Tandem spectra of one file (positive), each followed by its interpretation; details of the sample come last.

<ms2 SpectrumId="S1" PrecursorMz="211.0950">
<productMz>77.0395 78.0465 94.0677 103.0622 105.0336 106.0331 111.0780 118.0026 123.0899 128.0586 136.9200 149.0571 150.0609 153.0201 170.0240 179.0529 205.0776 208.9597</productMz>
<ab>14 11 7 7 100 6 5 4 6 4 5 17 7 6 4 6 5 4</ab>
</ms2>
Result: C11H15O4+; most likely C11H14O4 as [M+H]+. No structure assigned. A better scan would help confirm this. Estimated probability 0.85. Retention 4.4 min.
Chance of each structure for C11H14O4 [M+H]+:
- 2-(2-Hydroxyethoxy)ethyl benzoate, O=C(OCCOCCO)c1ccccc1 0.37
- 2-(methoxymethoxy)ethyl benzoate, COCOCCOC(=O)c1ccccc1 0.05
- something else 0.58
Peak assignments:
- 78.0465 C6H6+•
- 105.0336 C7H5O+

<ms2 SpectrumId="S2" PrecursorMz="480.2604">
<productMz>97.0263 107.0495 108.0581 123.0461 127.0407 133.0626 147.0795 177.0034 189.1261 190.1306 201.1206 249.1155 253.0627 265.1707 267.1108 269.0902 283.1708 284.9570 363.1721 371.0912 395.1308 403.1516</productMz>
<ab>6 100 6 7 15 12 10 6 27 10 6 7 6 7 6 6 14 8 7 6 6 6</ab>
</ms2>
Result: [M+NH4]+ of C25H34O8; a weak lead is OCC1OC(OC(CCCCc2ccc(O)cc2)CCc2ccc(O)cc2)C(O)C(O)C1O or something close to it. A better scan would help confirm this. Estimated probability 0.50. Retention 4.5 min.
Chance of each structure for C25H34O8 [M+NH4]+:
- OCC1OC(OC(CCCCc2ccc(O)cc2)CCc2ccc(O)cc2)C(O)C(O)C1O 0.13
- something else 0.87
Peak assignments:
- 107.0495 C7H7O+
- 147.0795 C10H11O+
- 177.0034 C5H5O7+
- 189.1261 C13H17O+

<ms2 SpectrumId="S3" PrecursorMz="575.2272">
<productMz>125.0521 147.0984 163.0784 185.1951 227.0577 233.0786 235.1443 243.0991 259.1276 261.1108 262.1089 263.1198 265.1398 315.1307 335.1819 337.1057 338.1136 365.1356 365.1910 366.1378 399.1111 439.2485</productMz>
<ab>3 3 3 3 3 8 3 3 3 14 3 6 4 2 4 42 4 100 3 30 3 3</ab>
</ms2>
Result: C31H36NaO9+; most likely C31H36O9 as [M+Na]+. No structure assigned. Estimated probability 0.76. Retention 4.6 min.
Peak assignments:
- 233.0786 C11H14NaO4+
- 261.1108 C15H17O4+
- 337.1057 C20H17O5+

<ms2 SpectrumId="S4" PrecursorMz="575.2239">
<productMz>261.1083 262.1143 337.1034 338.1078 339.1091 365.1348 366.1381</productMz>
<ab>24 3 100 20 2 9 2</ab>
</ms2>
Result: Tentative composition C31H36NaO9+. Estimated probability 0.60. Retention 4.7 min.
Peak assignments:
- 261.1083 C13H18NaO4+
- 337.1034 C18H18NaO5+
- 365.1348 C20H22NaO5+

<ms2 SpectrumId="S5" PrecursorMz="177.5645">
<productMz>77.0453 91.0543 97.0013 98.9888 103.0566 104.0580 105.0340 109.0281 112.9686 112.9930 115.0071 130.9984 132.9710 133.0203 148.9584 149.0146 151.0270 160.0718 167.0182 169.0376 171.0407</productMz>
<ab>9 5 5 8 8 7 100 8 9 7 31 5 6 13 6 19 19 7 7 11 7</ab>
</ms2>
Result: Not annotated. Retention 4.8 min.

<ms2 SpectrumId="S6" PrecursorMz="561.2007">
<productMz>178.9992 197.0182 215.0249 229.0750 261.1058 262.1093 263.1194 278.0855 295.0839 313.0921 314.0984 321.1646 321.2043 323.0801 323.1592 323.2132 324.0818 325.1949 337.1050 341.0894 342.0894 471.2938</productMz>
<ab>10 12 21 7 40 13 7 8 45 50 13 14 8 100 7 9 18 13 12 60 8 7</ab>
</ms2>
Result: C29H29F4N2O5+; most likely C29H28F4N2O5 as [M+H]+. No structure assigned. A better scan would help confirm this. Estimated probability 0.74. Retention 4.8 min.
Chance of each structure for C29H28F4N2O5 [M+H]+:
- COCCCOC(=O)Cc1ccc(C)cc1OCc1cc(-c2ccnc(CN)c2F)c2occ(C(F)(F)F)c2c1 0.21
- something else 0.79
Peak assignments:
- 229.0750 C16H9N2+
- 342.0894 C20H12F4N+

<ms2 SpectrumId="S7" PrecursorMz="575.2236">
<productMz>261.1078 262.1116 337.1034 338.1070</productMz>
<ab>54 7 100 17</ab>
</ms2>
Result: Tentative composition C31H36NaO9+. Estimated probability 0.60. Retention 4.9 min.
Peak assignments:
- 261.1078 C13H18NaO4+
- 337.1034 C18H18NaO5+

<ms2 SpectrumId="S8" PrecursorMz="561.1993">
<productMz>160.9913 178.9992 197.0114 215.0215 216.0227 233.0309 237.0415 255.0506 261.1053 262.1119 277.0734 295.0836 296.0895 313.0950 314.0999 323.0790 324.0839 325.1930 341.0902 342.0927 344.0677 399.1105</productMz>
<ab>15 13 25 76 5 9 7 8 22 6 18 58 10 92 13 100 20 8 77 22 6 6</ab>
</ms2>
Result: C29H29F4N2O5+; most likely C29H28F4N2O5 as [M+H]+. No structure assigned. A better scan would help confirm this. Estimated probability 0.74. Retention 4.9 min.
Chance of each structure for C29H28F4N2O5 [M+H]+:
- COCCCOC(=O)Cc1ccc(C)cc1OCc1cc(-c2ccnc(CN)c2F)c2occ(C(F)(F)F)c2c1 0.21
- something else 0.79
Peak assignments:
- 160.9913 C5HF2NO3+•
- 197.0114 C8H4FNO4+•
- 233.0309 C12H4F3N2+
- 344.0677 C19H10F4NO+
- 399.1105 C22H15F4N2O+

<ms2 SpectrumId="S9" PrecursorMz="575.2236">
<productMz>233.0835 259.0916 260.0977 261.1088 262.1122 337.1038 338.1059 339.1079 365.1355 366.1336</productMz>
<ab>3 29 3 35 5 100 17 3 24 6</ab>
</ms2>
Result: Tentative composition C31H36NaO9+. Estimated probability 0.60. Retention 5.1 min.
Peak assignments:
- 261.1088 C13H18NaO4+
- 337.1038 C18H18NaO5+

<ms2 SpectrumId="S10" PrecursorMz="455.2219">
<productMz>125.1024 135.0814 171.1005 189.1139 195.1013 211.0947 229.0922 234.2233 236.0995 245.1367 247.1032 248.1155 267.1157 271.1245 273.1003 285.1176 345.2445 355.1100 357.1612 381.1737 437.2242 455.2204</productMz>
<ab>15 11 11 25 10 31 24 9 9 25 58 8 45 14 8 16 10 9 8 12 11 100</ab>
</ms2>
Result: No confident match or formula. Retention 5.1 min.

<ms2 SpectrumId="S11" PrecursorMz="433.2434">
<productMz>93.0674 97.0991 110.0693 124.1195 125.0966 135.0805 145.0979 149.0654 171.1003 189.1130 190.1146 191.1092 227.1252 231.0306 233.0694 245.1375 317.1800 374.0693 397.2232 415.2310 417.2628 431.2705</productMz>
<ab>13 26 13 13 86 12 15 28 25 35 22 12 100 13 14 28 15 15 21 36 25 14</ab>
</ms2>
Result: Tentative composition C21H37O9+. A better scan would help confirm this. Retention 5.1 min.

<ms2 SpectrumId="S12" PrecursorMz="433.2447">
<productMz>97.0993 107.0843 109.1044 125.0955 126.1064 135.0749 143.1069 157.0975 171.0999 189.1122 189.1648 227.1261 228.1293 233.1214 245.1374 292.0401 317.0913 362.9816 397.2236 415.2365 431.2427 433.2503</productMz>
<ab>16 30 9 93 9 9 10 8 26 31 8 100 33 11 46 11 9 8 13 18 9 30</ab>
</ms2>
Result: Mass differences fit 2 H2O to 397.2236. Low-mass fragments fit 143.1069 C8H15O2+. Retention 5.2 min.

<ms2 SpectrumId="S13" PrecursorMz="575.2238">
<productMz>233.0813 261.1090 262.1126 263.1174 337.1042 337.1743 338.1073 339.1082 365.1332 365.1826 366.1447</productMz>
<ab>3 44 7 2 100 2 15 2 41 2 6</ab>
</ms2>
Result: C31H36NaO9+; most likely C31H36O9 as [M+Na]+. No structure assigned. Estimated probability 0.78. Retention 5.2 min.
Peak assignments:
- 261.1090 C13H18NaO4+
- 337.1042 C18H18NaO5+
- 365.1332 C20H22NaO5+

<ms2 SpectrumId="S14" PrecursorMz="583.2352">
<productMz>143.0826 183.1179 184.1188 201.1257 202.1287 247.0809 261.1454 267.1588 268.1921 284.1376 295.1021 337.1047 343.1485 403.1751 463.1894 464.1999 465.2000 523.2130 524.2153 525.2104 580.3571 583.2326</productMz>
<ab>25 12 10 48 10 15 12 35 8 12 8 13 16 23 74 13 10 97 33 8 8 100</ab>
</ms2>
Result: Ion formula C26H40NaO13+; adduct and structure open. A better scan would help confirm this. Retention 5.3 min.

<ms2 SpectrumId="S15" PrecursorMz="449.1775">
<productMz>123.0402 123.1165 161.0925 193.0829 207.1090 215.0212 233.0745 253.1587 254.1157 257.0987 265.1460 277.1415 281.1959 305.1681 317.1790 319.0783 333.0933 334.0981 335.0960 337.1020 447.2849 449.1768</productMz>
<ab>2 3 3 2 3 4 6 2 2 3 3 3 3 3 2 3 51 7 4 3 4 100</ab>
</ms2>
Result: Tentative composition C21H30NaO9+. A better scan would help confirm this. Estimated probability 0.82. Retention 5.3 min.
Peak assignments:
- 123.1165 C9H15+
- 161.0925 C9H14NaO+
- 193.0829 C9H14NaO3+
- 253.1587 C18H21O+
- 257.0987 C10H18NaO6+
- 319.0783 C14H16NaO7+
- 333.0933 C15H18NaO7+
- 449.1768 precursor

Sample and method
Species: Homo sapiens
Instrument: maXis
Study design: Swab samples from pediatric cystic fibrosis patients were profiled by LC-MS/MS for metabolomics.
Sample: clinical group: pediatric cystic fibrosis; method: maXis LC-MS/MS
Study: Pediatric CF samples
Keywords: Cystic fibrosis, pediatric
